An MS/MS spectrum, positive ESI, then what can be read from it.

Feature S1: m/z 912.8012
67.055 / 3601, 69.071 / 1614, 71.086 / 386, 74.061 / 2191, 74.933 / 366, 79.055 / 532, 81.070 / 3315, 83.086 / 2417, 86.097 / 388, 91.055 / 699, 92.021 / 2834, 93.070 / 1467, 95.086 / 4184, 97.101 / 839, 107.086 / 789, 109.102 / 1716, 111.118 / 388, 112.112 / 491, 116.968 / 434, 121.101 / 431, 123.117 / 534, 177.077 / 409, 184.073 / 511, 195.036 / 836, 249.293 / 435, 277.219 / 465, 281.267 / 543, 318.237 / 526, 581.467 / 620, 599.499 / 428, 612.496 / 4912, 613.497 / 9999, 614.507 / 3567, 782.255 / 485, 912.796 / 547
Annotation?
Best ion formula, uncertain: C58H106NO6+. Observed at 1075 s.

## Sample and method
Organism: Homo sapiens
Mass spectrometer: Q-Exactive MS
Study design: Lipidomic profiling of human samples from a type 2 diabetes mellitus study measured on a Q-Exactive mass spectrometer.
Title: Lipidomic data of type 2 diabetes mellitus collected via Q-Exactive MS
Keywords: metabolomics
Accession: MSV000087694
